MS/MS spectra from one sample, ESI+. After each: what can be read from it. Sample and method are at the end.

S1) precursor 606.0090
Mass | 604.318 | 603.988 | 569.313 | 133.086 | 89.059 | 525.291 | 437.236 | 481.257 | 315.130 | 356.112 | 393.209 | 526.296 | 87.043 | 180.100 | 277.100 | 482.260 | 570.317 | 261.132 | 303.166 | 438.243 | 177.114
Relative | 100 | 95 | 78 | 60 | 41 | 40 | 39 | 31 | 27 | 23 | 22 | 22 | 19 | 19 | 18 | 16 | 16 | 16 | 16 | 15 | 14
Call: Low-mass fragments fit 133.086 C6H13O3+, 89.059 C4H9O2+, 87.043 C4H7O2+. Commonly read as 133.086 (polyethylene glycol unit), 89.059 (polyethylene glycol unit), though other structures fit. No confident formula. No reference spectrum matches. Elutes at 254 s.

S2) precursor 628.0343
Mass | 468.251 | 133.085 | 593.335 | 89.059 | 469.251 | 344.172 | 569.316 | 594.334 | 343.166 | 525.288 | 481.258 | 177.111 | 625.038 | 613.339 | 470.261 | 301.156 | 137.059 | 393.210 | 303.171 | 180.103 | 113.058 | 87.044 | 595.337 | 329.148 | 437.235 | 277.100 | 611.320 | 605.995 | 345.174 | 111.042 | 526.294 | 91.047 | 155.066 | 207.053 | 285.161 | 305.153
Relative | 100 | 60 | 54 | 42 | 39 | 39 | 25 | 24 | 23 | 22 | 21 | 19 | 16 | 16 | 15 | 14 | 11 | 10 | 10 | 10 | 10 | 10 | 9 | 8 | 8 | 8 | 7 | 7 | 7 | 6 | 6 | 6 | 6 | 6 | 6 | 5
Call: Low-mass fragments fit 89.059 C4H9O2+, 87.044 C4H7O2+. Commonly read as 89.059 (polyethylene glycol unit), though other structures fit. No confident formula. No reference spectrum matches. Elutes at 255 s.

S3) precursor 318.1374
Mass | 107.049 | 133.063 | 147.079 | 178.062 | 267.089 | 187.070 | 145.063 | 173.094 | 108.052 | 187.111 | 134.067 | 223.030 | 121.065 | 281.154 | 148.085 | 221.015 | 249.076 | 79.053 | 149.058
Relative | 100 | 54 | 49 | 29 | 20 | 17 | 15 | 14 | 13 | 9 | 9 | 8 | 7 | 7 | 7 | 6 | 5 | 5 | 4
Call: Low-mass fragments fit 148.085 C8H10N3+, 121.065 C8H9O+. No confident formula. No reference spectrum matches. Elutes at 314 s.

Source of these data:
Species: Homo sapiens
Mass spectrometer: impact
Run details: material: feces; clinical group: ulcerative colitis; treatment: surgery (ileocolonic resection or colectomy)
Dataset: SEED Grants - IBD Fecal
